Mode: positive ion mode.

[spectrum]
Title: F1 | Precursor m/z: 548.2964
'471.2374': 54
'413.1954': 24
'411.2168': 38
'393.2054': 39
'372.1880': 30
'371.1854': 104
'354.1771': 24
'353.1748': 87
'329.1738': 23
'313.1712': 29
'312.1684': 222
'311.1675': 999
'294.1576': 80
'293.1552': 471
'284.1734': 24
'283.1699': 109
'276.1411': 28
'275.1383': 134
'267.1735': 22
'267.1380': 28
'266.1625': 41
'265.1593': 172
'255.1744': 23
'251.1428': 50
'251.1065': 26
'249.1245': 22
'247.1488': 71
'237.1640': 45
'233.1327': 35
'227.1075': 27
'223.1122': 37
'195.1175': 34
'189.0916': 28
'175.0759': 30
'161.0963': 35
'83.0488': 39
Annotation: Candidate ion formulas, none certain: C26H47NO9P+ (100% of fragment height). RT = 2.8 min

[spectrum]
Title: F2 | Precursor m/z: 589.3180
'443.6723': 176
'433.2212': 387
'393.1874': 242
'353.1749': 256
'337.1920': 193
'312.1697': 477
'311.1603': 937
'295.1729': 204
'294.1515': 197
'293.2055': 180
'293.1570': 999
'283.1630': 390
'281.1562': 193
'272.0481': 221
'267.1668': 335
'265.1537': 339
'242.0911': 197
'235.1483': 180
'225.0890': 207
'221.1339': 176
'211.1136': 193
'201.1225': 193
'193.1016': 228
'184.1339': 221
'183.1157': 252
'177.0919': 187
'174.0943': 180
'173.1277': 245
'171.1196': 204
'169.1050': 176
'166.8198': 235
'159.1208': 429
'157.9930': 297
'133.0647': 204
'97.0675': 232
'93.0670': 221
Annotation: Best ion formula, uncertain: C31H45N2O9+. Another ion of the same compound would help confirm this. (p = 0.65). RT = 2.8 min.
Peak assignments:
93.0670 C2H9N2O2+
133.0647 C9H9O+
157.9930 CH4NO8+
173.1277 C8H17N2O2+
177.0919 C11H13O2+
183.1157 C14H15+
184.1339 C10H18NO2+
193.1016 C15H13+
201.1225 C9H17N2O3+
211.1136 C15H15O+
221.1339 C17H17+
235.1483 C18H19+
265.1537 C14H21N2O3+
283.1630 C14H23N2O4+
293.1570 C13H25O7+
293.2055 C13H29N2O5+
337.1920 C21H25N2O2+
353.1749 C22H25O4+

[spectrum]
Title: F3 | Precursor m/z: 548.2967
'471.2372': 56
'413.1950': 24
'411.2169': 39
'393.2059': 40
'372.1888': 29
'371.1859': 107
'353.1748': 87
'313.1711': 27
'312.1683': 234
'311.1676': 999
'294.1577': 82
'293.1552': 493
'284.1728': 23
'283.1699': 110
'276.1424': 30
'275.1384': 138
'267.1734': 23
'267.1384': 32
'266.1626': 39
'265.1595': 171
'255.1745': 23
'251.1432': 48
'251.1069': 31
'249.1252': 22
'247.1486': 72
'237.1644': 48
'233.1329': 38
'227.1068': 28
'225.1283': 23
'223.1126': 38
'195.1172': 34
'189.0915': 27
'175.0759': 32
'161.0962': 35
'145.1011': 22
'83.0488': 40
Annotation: Candidate ion formulas, none certain: C26H47NO9P+ (100% of fragment height). RT = 2.9 min

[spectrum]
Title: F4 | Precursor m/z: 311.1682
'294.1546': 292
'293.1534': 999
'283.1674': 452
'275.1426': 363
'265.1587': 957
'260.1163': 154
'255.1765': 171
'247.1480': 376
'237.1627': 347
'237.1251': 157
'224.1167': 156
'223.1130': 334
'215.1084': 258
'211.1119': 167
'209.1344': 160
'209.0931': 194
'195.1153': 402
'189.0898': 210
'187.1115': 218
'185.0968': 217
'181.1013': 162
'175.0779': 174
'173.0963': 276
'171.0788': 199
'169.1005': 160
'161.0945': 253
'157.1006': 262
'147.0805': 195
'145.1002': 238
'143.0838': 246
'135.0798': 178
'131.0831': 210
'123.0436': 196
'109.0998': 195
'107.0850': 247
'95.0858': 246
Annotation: Best ion formula, uncertain: C20H23O3+. (p = 0.80). RT = 2.9 min.
Peak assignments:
95.0858 C7H11+
107.0850 C8H11+
109.0998 C8H13+
123.0436 C7H7O2+
135.0798 C9H11O+
143.0838 C11H11+
145.1002 C11H13+
147.0805 C10H11O+
157.1006 C12H13+
161.0945 C11H13O+
169.1005 C13H13+
171.0788 C12H11O+
173.0963 C12H13O+
181.1013 C14H13+
185.0968 C13H13O+
187.1115 C13H15O+
189.0898 C12H13O2+
195.1153 C15H15+
209.1344 C16H17+
211.1119 C15H15O+
215.1084 C14H15O2+
223.1130 C16H15O+
237.1251 C17H17O+
237.1627 C18H21+
247.1480 C19H19+
255.1765 C18H23O+
265.1587 C19H21O+
275.1426 C20H19O+
283.1674 C19H23O2+
293.1534 C20H21O2+

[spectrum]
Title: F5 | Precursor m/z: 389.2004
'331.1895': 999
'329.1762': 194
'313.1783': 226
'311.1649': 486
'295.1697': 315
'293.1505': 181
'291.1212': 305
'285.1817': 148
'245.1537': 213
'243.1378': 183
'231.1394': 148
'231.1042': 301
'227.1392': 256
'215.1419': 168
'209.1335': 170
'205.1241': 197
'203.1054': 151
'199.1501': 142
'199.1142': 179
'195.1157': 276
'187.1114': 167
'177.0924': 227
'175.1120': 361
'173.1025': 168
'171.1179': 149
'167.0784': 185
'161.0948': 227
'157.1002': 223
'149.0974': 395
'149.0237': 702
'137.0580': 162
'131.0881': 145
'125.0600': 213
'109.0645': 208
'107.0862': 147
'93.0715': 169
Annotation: Best ion formula, uncertain: C22H29O6+. A better scan would help confirm this. (p = 0.78). RT = 2.9 min.
Peak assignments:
93.0715 C7H9+
107.0862 C8H11+
109.0645 C7H9O+
125.0600 C7H9O2+
137.0580 C8H9O2+
149.0237 C8H5O3+
149.0974 C10H13O+
157.1002 C12H13+
161.0948 C11H13O+
171.1179 C13H15+
175.1120 C12H15O+
177.0924 C11H13O2+
187.1114 C13H15O+
195.1157 C15H15+
199.1501 C15H19+
203.1054 C13H15O2+
205.1241 C13H17O2+
209.1335 C16H17+
215.1419 C15H19O+
231.1394 C15H19O2+
243.1378 C16H19O2+
245.1537 C16H21O2+
285.1817 C19H25O2+
291.1212 C16H19O5+
293.1505 C20H21O2+
311.1649 C20H23O3+
329.1762 C20H25O4+
331.1895 C20H27O4+

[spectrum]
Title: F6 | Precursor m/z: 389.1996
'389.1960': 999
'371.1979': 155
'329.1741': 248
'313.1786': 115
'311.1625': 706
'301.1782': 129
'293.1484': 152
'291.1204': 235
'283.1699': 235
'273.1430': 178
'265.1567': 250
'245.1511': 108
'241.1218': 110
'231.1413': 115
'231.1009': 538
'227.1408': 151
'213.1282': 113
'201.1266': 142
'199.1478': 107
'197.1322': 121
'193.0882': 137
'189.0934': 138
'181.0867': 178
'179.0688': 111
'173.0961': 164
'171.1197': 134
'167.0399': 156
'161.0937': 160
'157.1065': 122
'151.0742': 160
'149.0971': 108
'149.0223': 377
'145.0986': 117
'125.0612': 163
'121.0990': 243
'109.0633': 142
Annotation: Ion C22H29O6+, likely [M+H]+ of C22H28O6; structure open. A better scan would help confirm this. (p = 0.73). RT = 3.0 min.
Peak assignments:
109.0633 C7H9O+
125.0612 C7H9O2+
149.0223 C8H5O3+
149.0971 C10H13O+
151.0742 C9H11O2+
173.0961 C12H13O+
179.0688 C10H11O3+
181.0867 C10H13O3+
197.1322 C15H17+
199.1478 C15H19+
201.1266 C14H17O+
213.1282 C15H17O+
227.1408 C16H19O+
231.1009 C14H15O3+
241.1218 C16H17O2+
245.1511 C16H21O2+
265.1567 C19H21O+
283.1699 C19H23O2+
291.1204 C16H19O5+
301.1782 C19H25O3+
311.1625 C20H23O3+
329.1741 C20H25O4+
389.1960 precursor

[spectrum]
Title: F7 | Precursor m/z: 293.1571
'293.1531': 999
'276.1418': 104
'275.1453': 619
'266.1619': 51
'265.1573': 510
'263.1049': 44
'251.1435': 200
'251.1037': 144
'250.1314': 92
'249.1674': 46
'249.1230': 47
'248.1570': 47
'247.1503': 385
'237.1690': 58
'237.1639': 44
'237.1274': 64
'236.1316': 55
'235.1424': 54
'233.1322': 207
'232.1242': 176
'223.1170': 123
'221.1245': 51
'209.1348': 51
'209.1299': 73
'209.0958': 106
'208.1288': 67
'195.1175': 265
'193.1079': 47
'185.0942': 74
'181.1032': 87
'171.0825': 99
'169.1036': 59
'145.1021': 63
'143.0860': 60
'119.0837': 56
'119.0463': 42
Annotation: Mass differences fit H2O to 275.1453, CH2O2 to 247.1503. RT = 3.0 min

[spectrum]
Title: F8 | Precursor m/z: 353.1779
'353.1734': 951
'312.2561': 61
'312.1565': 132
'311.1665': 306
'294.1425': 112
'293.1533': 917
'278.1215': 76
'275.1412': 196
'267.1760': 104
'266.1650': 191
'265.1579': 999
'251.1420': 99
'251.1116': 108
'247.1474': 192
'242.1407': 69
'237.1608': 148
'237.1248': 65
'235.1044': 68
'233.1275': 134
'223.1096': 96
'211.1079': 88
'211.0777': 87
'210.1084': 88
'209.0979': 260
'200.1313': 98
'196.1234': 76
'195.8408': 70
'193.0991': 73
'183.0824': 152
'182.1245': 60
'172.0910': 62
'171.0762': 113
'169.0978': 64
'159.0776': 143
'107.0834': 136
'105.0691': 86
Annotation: Best ion formula, uncertain: C22H25O4+. Another ion of the same compound would help confirm this. (p = 0.57). RT = 3.0 min.
Peak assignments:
105.0691 C8H9+
107.0834 C8H11+
193.0991 C15H13+
209.0979 C15H13O+
223.1096 C16H15O+
237.1248 C17H17O+
237.1608 C18H21+
247.1474 C19H19+
251.1420 C18H19O+
265.1579 C19H21O+
267.1760 C19H23O+
275.1412 C20H19O+
293.1533 C20H21O2+
311.1665 C20H23O3+
353.1734 precursor

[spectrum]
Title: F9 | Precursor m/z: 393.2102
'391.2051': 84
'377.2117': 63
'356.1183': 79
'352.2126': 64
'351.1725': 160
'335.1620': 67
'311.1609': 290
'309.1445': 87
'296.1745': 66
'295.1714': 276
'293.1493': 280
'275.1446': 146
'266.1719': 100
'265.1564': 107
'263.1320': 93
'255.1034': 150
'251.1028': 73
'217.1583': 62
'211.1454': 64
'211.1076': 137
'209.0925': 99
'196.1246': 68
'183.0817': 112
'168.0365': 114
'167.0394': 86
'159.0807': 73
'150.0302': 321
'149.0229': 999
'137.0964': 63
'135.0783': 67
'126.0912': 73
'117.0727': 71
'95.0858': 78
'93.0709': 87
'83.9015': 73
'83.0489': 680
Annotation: Fragments with one fitting formula: 95.0858 C7H11+, 93.0709 C7H9+. RT = 3.1 min

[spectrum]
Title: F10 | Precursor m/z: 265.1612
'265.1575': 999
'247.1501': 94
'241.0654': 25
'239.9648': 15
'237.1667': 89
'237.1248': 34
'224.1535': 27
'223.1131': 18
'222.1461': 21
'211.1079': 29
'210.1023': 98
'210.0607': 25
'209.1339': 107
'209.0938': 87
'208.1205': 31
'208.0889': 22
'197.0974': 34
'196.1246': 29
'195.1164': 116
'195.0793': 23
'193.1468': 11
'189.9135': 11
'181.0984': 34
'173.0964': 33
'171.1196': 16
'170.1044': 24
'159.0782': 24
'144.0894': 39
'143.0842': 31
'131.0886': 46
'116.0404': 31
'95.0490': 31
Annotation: Mass differences fit H2O to 247.1501, CO to 237.1667, C3H6 to 223.1131, C5H8 to 197.0974. Candidate ion formulas, none certain: C19H21O+ (64% of fragment height). If C19H21O+: peaks explained: 247.1501 C19H19+, 237.1248 C17H17O+, 223.1131 C16H15O+, 209.1339 C16H17+, 209.0938 C15H13O+, 197.0974 C14H13O+, 195.1164 C15H15+, 195.0793 C14H11O+, 173.0964 C12H13O+, 159.0782 C11H11O+, 143.0842 C11H11+, 95.0490 C6H7O+. RT = 3.1 min

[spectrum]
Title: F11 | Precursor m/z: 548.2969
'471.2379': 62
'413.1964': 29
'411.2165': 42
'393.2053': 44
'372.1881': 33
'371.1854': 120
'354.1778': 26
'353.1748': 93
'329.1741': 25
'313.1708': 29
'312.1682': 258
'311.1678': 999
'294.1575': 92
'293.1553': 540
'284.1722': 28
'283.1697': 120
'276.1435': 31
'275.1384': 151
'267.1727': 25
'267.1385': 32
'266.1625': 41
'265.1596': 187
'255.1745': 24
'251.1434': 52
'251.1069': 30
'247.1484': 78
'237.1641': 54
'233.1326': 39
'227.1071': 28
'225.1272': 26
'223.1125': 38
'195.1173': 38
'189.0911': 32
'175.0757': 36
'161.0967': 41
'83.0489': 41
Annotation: Candidate ion formulas, none certain: C26H47NO9P+ (100% of fragment height). RT = 3.1 min

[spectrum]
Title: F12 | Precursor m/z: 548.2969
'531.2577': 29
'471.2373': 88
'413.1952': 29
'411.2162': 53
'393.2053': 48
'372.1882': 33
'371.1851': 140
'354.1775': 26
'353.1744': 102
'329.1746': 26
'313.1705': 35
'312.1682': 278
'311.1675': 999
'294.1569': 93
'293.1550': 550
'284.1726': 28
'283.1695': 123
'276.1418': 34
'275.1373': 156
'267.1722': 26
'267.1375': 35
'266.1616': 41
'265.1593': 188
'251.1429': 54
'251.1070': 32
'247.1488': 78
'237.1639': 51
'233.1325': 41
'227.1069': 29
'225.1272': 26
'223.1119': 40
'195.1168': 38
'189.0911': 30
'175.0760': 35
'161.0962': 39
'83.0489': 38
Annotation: Candidate ion formulas, none certain: C26H47NO9P+ (100% of fragment height). RT = 3.1 min

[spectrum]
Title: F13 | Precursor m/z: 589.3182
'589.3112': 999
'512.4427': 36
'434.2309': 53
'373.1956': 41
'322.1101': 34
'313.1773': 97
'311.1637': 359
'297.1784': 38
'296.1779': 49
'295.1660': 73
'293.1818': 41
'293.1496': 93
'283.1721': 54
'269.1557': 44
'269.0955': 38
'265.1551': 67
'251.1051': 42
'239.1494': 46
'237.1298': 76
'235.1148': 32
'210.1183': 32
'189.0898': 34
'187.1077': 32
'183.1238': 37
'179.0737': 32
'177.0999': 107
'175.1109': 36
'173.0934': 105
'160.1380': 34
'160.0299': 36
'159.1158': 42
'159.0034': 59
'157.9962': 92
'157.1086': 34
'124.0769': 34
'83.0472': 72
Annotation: Best ion formula, uncertain: C31H45N2O9+. Another ion of the same compound would help confirm this. (p = 0.72). RT = 3.1 min.
Peak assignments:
83.0472 C5H7O+
124.0769 C7H10NO+
159.0034 C4H3N2O5+
159.1158 C12H15+
173.0934 C7H13N2O3+
175.1109 C12H15O+
187.1077 C8H15N2O3+
189.0898 C12H13O2+
235.1148 C10H19O6+
239.1494 C10H23O6+
283.1721 C12H27O7+
297.1784 C15H25N2O4+
311.1637 C20H23O3+
373.1956 C17H29N2O7+
589.3112 precursor

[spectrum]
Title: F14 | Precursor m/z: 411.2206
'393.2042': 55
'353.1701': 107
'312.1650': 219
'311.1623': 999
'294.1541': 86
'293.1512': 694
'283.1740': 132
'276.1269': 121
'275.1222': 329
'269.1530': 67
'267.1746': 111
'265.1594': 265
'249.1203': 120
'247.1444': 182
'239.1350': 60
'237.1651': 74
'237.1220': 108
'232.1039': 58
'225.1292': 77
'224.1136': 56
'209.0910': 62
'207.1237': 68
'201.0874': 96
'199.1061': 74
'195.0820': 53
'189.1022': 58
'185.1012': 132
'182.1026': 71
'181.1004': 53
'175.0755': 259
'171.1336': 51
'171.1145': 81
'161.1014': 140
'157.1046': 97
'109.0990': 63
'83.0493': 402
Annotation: The ion is C25H31O5+. A better scan would help confirm this. (p = 0.91). RT = 3.1 min.
Peak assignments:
83.0493 C5H7O+
171.1145 C13H15+
175.0755 C11H11O2+
181.1004 C14H13+
195.0820 C14H11O+
207.1237 C9H19O5+
225.1292 C16H17O+
237.1651 C18H21+
265.1594 C19H21O+
267.1746 C19H23O+
269.1530 C18H21O2+
293.1512 C20H21O2+
311.1623 C20H23O3+
353.1701 C22H25O4+
393.2042 C25H29O4+

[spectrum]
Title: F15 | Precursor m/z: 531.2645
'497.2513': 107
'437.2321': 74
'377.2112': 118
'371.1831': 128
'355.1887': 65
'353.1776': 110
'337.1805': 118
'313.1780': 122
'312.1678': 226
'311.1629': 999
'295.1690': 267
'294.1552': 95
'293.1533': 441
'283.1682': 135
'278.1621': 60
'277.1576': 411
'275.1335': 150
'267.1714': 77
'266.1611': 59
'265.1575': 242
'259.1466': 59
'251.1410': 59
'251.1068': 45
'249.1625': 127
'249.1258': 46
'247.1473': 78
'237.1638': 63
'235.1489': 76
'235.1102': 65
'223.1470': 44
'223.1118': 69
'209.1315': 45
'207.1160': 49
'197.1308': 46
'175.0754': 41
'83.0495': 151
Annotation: Best ion formula, uncertain: C29H39O9+. (p = 0.65). RT = 3.1 min.
Peak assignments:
83.0495 C5H7O+
175.0754 C11H11O2+
197.1308 C15H17+
207.1160 C16H15+
209.1315 C16H17+
223.1118 C16H15O+
223.1470 C17H19+
235.1102 C17H15O+
235.1489 C18H19+
237.1638 C18H21+
247.1473 C19H19+
249.1258 C18H17O+
249.1625 C19H21+
251.1068 C17H15O2+
251.1410 C18H19O+
259.1466 C20H19+
265.1575 C19H21O+
267.1714 C19H23O+
277.1576 C20H21O+
283.1682 C19H23O2+
293.1533 C20H21O2+
311.1629 C20H23O3+
337.1805 C22H25O3+
355.1887 C22H27O4+
371.1831 C22H27O5+
377.2112 C25H29O3+
437.2321 C27H33O5+

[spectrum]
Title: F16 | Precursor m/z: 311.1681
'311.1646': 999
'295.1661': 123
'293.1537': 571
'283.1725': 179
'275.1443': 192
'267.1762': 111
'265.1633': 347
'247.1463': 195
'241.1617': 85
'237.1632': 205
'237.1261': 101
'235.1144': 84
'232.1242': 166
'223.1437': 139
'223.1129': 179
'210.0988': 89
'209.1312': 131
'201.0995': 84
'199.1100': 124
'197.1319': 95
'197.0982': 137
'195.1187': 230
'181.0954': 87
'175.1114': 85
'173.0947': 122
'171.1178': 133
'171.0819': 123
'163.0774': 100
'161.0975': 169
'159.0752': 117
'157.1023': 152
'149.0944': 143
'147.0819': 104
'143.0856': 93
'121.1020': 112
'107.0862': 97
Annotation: Mass differences fit CO to 283.1725, 2 H2O to 275.1443, CO2 to 267.1762, CH2O2 to 265.1633. Fragments with one fitting formula: 121.1020 C9H13+, 107.0862 C8H11+. RT = 3.1 min

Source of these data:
Sample origin: Euphorbia abdelkuri
Acquired on: Maxis II q-TOF
Preparation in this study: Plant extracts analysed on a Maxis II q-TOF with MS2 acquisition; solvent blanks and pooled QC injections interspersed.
Data set: Various plant parts
